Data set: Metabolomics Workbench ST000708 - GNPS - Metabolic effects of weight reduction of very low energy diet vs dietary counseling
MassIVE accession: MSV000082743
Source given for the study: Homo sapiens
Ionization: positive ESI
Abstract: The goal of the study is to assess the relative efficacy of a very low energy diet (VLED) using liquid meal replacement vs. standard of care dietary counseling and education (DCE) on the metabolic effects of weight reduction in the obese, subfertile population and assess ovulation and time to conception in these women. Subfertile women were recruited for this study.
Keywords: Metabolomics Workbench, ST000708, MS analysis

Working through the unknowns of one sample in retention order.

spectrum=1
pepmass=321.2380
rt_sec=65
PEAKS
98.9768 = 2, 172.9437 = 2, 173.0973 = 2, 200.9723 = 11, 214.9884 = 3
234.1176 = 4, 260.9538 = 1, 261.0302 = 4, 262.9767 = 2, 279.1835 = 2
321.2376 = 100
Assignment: The ion is C18H34NaO3+. This ion alone may not settle the call.

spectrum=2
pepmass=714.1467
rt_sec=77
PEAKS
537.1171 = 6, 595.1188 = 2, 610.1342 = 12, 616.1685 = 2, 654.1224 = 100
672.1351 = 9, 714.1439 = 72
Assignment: Tentative formulas, best first: C22H37NO23P+ 0.16. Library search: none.

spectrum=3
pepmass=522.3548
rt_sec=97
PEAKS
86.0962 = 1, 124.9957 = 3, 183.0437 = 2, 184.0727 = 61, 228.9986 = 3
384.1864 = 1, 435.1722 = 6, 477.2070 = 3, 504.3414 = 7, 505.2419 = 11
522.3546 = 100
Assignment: The ion is C26H53NO7P+. Class: Glycerophospholipids. A better scan would help confirm this.
Annotated peaks: 184.0727: C5H15NO4P+; 504.3414: C26H51NO6P+ loss of H2O; 522.3546: C26H53NO7P+ precursor

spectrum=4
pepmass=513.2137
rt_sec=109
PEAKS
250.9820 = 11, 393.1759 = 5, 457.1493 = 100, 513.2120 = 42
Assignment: Tentative formulas, best first: C19H38NaO14+ 0.22. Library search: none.

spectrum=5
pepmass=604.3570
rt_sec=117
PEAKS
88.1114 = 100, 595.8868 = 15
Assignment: Tentative composition C28H56NNaO9P+. This ion alone may not settle the call.
Annotated peaks: 88.1114: C5H14N+

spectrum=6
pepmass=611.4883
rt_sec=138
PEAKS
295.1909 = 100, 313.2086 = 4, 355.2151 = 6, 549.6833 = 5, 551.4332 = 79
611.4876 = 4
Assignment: Tentative formulas, best first: C35H68N2O4P+ 0.10. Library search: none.

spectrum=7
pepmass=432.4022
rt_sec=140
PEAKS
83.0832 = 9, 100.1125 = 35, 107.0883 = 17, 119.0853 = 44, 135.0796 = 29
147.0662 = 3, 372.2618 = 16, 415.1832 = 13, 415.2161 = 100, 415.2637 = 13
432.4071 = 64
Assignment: By mass alone: 119.0853 C9H11+, 100.1125 C6H14N+. No formula scored well. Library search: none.

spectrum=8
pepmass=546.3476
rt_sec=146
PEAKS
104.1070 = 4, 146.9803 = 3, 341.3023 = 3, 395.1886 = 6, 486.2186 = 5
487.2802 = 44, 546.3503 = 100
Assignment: Probably LPC 18:0, C26H54NO7P, as [M+Na]+.
Annotated peaks: 104.1070: C5H14NO+; 146.9803: C2H5NaO4P+; 341.3023: C21H41O3+; 487.2802: C23H45NaO7P+ loss of C3H9N; 546.3503: C26H54NNaO7P+ precursor

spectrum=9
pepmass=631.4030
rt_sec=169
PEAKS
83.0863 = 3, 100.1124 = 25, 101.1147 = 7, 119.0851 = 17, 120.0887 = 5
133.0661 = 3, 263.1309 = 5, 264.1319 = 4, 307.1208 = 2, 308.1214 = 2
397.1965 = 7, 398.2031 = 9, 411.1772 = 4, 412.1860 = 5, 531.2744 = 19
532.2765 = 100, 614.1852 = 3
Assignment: By mass alone: 119.0851 C9H11+, 100.1124 C6H14N+. No formula scored well. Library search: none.

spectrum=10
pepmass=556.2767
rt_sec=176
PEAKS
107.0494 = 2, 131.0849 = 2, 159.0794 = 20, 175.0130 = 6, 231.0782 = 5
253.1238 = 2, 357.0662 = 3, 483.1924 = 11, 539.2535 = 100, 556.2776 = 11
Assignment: Tentative formulas, best first: C33H38N3O5+ 0.28. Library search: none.

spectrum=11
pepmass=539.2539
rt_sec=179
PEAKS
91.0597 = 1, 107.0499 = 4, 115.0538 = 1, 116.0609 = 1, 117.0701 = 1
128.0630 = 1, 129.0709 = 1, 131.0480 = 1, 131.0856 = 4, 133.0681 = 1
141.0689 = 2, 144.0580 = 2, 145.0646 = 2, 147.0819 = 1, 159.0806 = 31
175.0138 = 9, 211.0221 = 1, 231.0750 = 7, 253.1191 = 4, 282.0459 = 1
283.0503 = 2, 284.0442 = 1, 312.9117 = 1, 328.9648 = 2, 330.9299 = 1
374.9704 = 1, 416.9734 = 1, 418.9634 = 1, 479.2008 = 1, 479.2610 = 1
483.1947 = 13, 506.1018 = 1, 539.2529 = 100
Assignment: By mass alone: 141.0689 C11H9+, 131.0856 C10H11+. No formula scored well. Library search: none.

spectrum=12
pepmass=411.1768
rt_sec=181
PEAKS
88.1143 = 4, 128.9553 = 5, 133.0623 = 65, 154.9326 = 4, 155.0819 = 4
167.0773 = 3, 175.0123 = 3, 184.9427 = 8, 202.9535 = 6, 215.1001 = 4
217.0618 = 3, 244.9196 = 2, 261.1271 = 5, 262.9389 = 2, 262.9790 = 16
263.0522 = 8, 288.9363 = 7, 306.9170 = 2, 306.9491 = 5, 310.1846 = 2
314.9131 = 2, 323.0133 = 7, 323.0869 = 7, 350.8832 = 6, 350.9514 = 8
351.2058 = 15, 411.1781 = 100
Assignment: Tentative composition C22H28NaO6+.
Annotated peaks: 133.0623: C7H10NaO+; 217.0618: C14H10NaO+; 261.1271: C19H17O+; 263.0522: C11H12NaO6+; 323.0869: C17H16NaO5+ loss of C5H12O; 411.1781: C22H28NaO6+ precursor

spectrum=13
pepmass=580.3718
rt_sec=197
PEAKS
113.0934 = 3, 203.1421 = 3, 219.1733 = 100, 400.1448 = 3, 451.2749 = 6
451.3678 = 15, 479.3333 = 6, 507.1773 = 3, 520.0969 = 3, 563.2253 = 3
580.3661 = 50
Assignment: Tentative formulas, best first: C32H55NO6P+ 0.15. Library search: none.

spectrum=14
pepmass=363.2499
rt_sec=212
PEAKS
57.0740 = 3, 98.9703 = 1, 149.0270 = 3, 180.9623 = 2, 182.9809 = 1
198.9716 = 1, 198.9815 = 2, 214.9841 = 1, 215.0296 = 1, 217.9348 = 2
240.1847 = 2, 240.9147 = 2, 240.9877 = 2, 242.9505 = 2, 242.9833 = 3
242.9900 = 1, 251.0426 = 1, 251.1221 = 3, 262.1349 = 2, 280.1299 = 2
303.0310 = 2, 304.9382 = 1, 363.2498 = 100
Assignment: The ion is C20H36NaO4+. This ion alone may not settle the call.

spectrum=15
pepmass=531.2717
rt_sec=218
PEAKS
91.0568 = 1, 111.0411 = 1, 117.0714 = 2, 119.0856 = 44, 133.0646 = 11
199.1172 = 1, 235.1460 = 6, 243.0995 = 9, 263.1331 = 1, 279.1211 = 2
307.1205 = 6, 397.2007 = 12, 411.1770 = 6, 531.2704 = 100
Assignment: By mass alone: 119.0856 C9H11+. Tentative formulas, best first: C25H43N2O8S+ 0.30. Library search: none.

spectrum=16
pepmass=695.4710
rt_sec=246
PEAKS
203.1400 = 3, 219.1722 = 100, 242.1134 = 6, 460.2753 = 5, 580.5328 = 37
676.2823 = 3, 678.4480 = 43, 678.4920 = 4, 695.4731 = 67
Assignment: Tentative composition C40H63N4O6+.
Annotated peaks: 219.1722: C13H21N3+•; 242.1134: C10H16N3O4+; 678.4480: C40H60N3O6+ loss of NH3; 695.4731: C40H63N4O6+ precursor
